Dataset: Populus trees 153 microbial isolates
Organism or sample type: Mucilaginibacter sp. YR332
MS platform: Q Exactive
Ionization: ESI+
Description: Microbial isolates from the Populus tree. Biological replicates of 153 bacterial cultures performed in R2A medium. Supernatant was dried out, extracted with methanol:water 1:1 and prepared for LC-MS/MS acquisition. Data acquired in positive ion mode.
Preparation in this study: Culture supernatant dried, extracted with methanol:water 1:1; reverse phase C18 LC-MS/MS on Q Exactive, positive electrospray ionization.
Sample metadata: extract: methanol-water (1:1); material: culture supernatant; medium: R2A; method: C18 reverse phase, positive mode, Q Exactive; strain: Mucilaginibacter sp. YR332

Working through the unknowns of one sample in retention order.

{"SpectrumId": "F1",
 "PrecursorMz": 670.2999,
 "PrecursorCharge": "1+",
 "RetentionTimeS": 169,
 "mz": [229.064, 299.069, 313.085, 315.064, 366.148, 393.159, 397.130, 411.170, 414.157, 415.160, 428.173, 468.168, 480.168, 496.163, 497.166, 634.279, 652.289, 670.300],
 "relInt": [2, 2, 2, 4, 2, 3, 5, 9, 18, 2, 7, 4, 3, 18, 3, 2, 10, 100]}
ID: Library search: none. Tentative formulas, best first: C31H48N3O11S+ 0.39. Neutral losses: H2O to 652.289, 2 H2O to 634.279.

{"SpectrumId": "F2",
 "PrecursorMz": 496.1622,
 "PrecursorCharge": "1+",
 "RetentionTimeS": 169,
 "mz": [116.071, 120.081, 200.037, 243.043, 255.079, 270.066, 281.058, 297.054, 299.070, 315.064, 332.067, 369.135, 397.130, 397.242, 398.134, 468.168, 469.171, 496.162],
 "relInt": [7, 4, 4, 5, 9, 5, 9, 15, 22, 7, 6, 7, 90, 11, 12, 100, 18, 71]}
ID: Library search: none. Formula: undetermined. Neutral losses: CO to 468.168. Low-mass fragments fit 116.071 C5H10NO2+.

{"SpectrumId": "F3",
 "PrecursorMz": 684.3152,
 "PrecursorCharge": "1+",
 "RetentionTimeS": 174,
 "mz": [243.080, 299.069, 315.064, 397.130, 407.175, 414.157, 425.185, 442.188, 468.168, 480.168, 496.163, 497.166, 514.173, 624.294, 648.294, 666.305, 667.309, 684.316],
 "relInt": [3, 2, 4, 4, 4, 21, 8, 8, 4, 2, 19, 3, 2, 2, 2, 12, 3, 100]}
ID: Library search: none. Tentative formulas, best first: C32H50N3O11S+ 0.13. Neutral losses: H2O to 666.305, 2 H2O to 648.294, C2H4O2 to 624.294.

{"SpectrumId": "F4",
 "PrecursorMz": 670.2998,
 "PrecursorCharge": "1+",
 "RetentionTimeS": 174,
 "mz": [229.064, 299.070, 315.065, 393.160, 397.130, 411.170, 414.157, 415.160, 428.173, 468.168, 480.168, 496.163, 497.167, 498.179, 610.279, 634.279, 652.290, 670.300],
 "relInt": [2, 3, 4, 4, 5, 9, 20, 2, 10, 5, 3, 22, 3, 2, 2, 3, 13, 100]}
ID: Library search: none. Tentative formulas, best first: C31H48N3O11S+ 0.30. Neutral losses: H2O to 652.290, 2 H2O to 634.279, C2H4O2 to 610.279.

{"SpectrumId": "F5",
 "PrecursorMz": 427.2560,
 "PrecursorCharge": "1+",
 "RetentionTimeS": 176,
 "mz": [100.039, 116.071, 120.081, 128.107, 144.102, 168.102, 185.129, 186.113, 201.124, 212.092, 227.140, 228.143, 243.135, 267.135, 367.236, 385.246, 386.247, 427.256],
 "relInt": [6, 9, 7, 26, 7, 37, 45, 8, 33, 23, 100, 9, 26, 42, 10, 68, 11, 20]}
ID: Best ion formula, uncertain: C20H35N4O6+. Confidence 0.69.
Annotated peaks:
  100.039 C4H6NO2+
  116.071 C5H10NO2+
  120.081 C8H10N+
  128.107 C7H14NO+
  144.102 C7H14NO2+
  168.102 C9H14NO2+
  185.129 C9H17N2O2+
  186.113 C9H16NO3+
  201.124 C9H17N2O3+
  212.092 C10H14NO4+
  227.140 C11H19N2O3+
  243.135 C11H19N2O4+
  267.135 C13H19N2O4+
  385.246 C18H33N4O5+ (loss of C2H2O)
  427.256 precursor

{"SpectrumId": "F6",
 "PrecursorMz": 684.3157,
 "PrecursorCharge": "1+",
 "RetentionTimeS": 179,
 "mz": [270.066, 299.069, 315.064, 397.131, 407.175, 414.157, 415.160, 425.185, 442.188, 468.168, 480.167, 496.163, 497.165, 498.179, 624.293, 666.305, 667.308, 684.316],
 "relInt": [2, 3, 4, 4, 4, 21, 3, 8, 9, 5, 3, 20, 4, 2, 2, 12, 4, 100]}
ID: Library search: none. Tentative formulas, best first: C32H50N3O11S+ 0.21. Neutral losses: H2O to 666.305, C2H4O2 to 624.293.

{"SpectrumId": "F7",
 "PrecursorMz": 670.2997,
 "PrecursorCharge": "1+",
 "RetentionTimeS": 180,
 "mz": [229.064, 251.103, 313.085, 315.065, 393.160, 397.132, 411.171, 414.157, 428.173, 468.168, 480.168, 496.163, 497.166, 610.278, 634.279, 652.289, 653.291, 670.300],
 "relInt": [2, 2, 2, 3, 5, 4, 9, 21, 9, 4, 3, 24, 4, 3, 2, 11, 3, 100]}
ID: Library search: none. Tentative formulas, best first: C31H48N3O11S+ 0.09. Neutral losses: H2O to 652.289, C2H4O2 to 610.278.

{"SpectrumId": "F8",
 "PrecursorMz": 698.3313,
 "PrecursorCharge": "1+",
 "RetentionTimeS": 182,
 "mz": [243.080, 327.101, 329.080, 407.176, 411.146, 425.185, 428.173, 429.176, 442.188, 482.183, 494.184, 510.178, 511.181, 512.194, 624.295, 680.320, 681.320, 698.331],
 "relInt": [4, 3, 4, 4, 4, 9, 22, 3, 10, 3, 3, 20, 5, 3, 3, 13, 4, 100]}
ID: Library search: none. Tentative formulas, best first: C33H52N3O11S+ 0.33. Neutral losses: H2O to 680.320.

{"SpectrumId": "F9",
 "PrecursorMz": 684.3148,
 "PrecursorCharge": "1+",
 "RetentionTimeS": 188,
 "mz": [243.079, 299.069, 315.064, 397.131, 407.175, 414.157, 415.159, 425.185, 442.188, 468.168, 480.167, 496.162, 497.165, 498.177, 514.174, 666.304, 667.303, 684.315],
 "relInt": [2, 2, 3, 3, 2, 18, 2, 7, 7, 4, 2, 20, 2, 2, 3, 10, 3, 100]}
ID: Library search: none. Formula: undetermined. Neutral losses: H2O to 666.304.

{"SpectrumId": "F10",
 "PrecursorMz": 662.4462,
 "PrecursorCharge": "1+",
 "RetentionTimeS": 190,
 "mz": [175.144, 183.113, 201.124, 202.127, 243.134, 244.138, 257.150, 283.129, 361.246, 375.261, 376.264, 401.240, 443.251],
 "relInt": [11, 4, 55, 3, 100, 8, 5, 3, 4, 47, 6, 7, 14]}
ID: C30H60N7O9+; most likely C30H56N6O9 as [M+NH4]+. No structure assigned. Confidence 0.73.
Annotated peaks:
  175.144 C8H19N2O2+
  201.124 C9H17N2O3+
  243.134 C11H19N2O4+
  257.150 C12H21N2O4+
  375.261 C17H35N4O5+
  401.240 C18H33N4O6+
  443.251 C20H35N4O7+
Candidates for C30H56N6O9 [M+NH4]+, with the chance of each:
  13% CC(=O)N(O)CCCCCNC(=O)CCC(=O)N(O)CCCCCNC(=O)CCC(=O)N(O)CCCCCNC(=O)CC(C)C
  6% CCCC(=O)N(O)CCCCCNC(=O)CCC(=O)N(O)CCCCCNC(=O)CCC(=O)N(O)CCCCCNC(=O)CC (in silico)
  3% CCCCC(=O)NCCCCCN(O)C(=O)CCC(=O)NCCCCCN(O)C(=O)CCC(=O)NCCCCCN(O)C(C)=O
  78% other

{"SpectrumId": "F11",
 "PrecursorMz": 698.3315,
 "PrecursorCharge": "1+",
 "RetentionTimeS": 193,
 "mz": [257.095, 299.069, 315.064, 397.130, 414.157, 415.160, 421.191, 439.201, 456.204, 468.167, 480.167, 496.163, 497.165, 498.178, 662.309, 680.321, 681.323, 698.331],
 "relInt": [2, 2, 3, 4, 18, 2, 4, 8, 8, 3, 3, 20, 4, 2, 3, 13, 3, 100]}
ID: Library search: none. Tentative formulas, best first: C33H52N3O11S+ 0.45. Neutral losses: H2O to 680.321, 2 H2O to 662.309.

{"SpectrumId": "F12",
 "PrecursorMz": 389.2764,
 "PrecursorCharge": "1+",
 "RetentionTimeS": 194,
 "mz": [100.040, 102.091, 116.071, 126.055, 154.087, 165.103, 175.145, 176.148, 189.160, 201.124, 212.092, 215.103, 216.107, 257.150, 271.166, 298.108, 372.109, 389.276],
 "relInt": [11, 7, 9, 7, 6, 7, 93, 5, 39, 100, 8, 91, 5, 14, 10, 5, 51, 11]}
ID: C18H37N4O5+; most likely C18H36N4O5 as [M+H]+. No structure assigned. Class: Fatty Acyls. A better scan would help confirm this. Confidence 0.79.
Annotated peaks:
  100.040 C4H6NO2+
  102.091 C5H12NO+
  116.071 C5H10NO2+
  126.055 C6H8NO2+
  154.087 C8H12NO2+
  165.103 C9H13N2O+
  175.145 C8H19N2O2+
  189.160 C9H21N2O2+
  201.124 C9H17N2O3+
  212.092 C10H14NO4+
  215.103 C9H15N2O4+
  257.150 C12H21N2O4+
  271.166 C13H23N2O4+
  389.276 precursor
Candidates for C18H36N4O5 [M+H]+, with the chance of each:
  37% CCCC(=O)N(O)CCCCCNC(=O)CCC(=O)N(O)CCCCCN
  63% other

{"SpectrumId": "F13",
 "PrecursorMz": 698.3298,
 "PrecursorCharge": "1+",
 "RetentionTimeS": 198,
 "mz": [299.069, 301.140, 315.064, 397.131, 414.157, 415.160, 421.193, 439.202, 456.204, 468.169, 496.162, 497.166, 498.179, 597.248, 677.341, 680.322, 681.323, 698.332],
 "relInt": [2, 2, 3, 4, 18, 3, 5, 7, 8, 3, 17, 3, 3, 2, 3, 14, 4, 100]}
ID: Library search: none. Formula: undetermined.

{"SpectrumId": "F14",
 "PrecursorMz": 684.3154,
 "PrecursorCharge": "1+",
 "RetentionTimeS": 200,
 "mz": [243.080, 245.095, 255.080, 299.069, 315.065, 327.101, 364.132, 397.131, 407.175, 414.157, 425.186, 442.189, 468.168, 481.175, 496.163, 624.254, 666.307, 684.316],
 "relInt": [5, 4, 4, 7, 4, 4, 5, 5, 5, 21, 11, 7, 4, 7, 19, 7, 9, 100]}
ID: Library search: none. Tentative formulas, best first: C32H50N3O11S+ 0.24. Neutral losses: H2O to 666.307.

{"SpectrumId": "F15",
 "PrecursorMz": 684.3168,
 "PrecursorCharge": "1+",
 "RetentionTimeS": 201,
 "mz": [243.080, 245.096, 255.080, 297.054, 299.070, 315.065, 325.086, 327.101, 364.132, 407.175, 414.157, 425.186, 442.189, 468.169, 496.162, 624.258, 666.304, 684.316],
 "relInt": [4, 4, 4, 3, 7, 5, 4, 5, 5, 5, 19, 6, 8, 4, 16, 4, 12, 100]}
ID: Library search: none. Tentative formulas, best first: C32H50N3O11S+ 0.46.

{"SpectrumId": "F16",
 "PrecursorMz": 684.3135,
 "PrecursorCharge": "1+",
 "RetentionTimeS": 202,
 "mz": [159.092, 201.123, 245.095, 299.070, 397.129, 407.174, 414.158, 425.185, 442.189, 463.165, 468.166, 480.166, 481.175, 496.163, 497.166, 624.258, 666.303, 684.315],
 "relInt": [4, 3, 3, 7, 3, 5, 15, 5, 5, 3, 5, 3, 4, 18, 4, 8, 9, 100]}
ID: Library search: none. Tentative formulas, best first: C35H46N3O11+ 0.39. Neutral losses: H2O to 666.303. Low-mass fragments fit 159.092 C10H11N2+. Often a marker: 159.092 (tryptophan immonium); isomers are possible.

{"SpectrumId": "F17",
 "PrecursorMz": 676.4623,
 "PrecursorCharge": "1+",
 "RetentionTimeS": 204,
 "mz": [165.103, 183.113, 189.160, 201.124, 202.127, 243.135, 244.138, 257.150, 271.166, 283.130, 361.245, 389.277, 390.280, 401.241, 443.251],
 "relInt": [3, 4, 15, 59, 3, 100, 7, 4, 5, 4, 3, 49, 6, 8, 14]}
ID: C31H62N7O9+; most likely C31H58N6O9 as [M+NH4]+. No structure assigned. Confidence 0.80.
Annotated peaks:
  189.160 C9H21N2O2+
  201.124 C9H17N2O3+
  389.277 C18H37N4O5+
  401.241 C18H33N4O6+
  443.251 C20H35N4O7+
Candidates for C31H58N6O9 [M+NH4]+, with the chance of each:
  15% CCCC(=O)N(O)CCCCCNC(=O)CCC(=O)N(O)CCCCCNC(=O)CCC(=O)N(O)CCCCCNC(=O)C(C)C (in silico)
  4% CCCCCC(=O)NCCCCCN(O)C(=O)CCC(=O)NCCCCCN(O)C(=O)CCC(=O)NCCCCCN(O)C(C)=O
  4% CCCC(=O)NCCCCCN(O)C(=O)CCC(=O)NCCCCCN(O)C(=O)CCC(=O)NCCCCCN(O)C(=O)CCC (in silico)
  77% other

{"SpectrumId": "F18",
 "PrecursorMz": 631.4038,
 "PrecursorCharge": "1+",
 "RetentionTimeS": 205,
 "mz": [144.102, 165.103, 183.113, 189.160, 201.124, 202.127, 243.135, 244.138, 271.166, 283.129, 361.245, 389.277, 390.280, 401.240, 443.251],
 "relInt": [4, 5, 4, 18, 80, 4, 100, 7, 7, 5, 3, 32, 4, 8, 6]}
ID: Tentatively CCCC(=O)NCCCCCN(O)C(=O)CCC(=O)NCCCCCN(O)C(=O)CCC(=O)NCCCCCN(O)C(C)=O or a related isomer (C29H54N6O9, [M+H]+). Class: Fatty Acyls. Confidence 0.53.
Annotated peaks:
  165.103 C9H13N2O+
  189.160 C9H21N2O2+
  201.124 C9H17N2O3+
  389.277 C18H37N4O5+
  401.240 C18H33N4O6+
  443.251 C20H35N4O7+
Candidates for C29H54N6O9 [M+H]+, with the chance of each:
  30% CC(=O)N(O)CCCCCNC(=O)CCC(=O)N(O)CCCCCNC(=O)CCC(=O)N(O)CCCCCNC(=O)C(C)C
  29% CCCC(=O)NCCCCCN(O)C(=O)CCC(=O)NCCCCCN(O)C(=O)CCC(=O)NCCCCCN(O)C(C)=O
  41% other

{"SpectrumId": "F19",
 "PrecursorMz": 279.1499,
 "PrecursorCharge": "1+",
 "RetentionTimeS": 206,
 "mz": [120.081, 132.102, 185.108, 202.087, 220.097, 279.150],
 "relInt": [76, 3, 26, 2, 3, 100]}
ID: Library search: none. Tentative formulas, best first: C18H19N2O+ 0.47. Low-mass fragments fit 120.081 C8H10N+. Often a marker: 120.081 (phenylalanine immonium); isomers are possible.

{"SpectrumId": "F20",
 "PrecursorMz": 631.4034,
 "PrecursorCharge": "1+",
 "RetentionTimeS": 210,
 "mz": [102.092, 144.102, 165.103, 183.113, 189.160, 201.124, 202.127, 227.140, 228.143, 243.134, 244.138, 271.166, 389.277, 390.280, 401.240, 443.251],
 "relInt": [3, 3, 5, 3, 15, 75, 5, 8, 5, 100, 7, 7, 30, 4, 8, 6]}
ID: Tentatively CCCC(=O)NCCCCCN(O)C(=O)CCC(=O)NCCCCCN(O)C(=O)CCC(=O)NCCCCCN(O)C(C)=O or a related isomer (C29H54N6O9, [M+H]+). Class: Fatty Acyls. Confidence 0.53.
Annotated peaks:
  165.103 C9H13N2O+
  189.160 C9H21N2O2+
  201.124 C9H17N2O3+
  227.140 C11H19N2O3+
  243.134 C11H19N2O4+
  389.277 C18H37N4O5+
  401.240 C18H33N4O6+
  443.251 C20H35N4O7+
Candidates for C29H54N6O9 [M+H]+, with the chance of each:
  30% CC(=O)N(O)CCCCCNC(=O)CCC(=O)N(O)CCCCCNC(=O)CCC(=O)N(O)CCCCCNC(=O)C(C)C
  29% CCCC(=O)NCCCCCN(O)C(=O)CCC(=O)NCCCCCN(O)C(=O)CCC(=O)NCCCCCN(O)C(C)=O
  41% other

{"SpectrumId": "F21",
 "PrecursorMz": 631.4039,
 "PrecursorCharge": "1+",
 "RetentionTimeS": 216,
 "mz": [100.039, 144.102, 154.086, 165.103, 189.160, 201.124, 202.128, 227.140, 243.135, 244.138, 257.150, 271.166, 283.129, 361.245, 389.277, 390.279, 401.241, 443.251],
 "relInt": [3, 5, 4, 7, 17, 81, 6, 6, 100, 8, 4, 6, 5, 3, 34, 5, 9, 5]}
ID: Tentatively CCCC(=O)NCCCCCN(O)C(=O)CCC(=O)NCCCCCN(O)C(=O)CCC(=O)NCCCCCN(O)C(C)=O or a related isomer (C29H54N6O9, [M+H]+). Class: Fatty Acyls. Confidence 0.53.
Annotated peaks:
  144.102 C7H14NO2+
  165.103 C9H13N2O+
  189.160 C9H21N2O2+
  201.124 C9H17N2O3+
  227.140 C11H19N2O3+
  257.150 C12H21N2O4+
  283.129 C13H19N2O5+
  389.277 C18H37N4O5+
  401.241 C18H33N4O6+
  443.251 C20H35N4O7+
Candidates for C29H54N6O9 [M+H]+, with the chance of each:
  30% CC(=O)N(O)CCCCCNC(=O)CCC(=O)N(O)CCCCCNC(=O)CCC(=O)N(O)CCCCCNC(=O)C(C)C
  29% CCCC(=O)NCCCCCN(O)C(=O)CCC(=O)NCCCCCN(O)C(=O)CCC(=O)NCCCCCN(O)C(C)=O
  41% other

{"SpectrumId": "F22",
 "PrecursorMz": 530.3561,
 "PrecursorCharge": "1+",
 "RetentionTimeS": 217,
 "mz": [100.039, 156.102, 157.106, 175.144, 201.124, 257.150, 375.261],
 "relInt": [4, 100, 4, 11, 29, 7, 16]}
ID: C25H48N5O7+; most likely C25H47N5O7 as [M+H]+. No structure assigned. Another ion of the same compound would help confirm this. Confidence 0.74.
Annotated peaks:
  156.102 C8H14NO2+
  175.144 C8H19N2O2+
  201.124 C9H17N2O3+
  257.150 C12H21N2O4+
  375.261 C17H35N4O5+

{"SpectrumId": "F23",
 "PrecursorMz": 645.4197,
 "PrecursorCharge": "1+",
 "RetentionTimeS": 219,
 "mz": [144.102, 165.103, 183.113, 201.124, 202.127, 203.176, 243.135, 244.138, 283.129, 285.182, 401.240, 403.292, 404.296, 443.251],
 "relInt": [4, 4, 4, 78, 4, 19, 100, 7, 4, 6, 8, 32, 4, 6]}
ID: Tentatively CC(=O)N(O)CCCCCNC(=O)CCC(=O)N(O)CCCCCNC(=O)CCC(=O)N(O)CCCCCNC(=O)CC(C)C or a related isomer (C30H56N6O9, [M+H]+). Class: Fatty Acyls. Confidence 0.51.
Annotated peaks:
  144.102 C7H14NO2+
  201.124 C9H17N2O3+
  203.176 C10H23N2O2+
  401.240 C18H33N4O6+
  403.292 C19H39N4O5+
  443.251 C20H35N4O7+
Candidates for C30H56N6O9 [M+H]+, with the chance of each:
  14% CC(=O)N(O)CCCCCNC(=O)CCC(=O)N(O)CCCCCNC(=O)CCC(=O)N(O)CCCCCNC(=O)CC(C)C
  10% CCCCC(=O)NCCCCCN(O)C(=O)CCC(=O)NCCCCCN(O)C(=O)CCC(=O)NCCCCCN(O)C(C)=O
  76% other

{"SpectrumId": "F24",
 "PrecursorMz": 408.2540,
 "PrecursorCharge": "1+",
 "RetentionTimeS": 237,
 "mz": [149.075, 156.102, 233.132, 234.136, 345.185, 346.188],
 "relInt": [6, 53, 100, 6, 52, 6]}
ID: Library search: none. Tentative formulas, best first: C26H34NO3+ 0.81. If right, neutral C26H33NO3, [M+H]+. Assuming C26H34NO3+: peaks explained: 345.185 C24H25O2+, 233.132 C18H17+, 156.102 C8H14NO2+.

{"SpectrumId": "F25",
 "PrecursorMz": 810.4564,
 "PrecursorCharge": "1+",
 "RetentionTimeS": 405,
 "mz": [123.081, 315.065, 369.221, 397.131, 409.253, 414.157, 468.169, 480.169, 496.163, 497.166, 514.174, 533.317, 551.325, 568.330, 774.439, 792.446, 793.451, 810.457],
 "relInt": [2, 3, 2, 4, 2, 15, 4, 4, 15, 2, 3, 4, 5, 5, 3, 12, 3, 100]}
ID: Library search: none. Formula: undetermined. Neutral losses: H2O to 792.446. Low-mass fragments fit 123.081 C8H11O+.
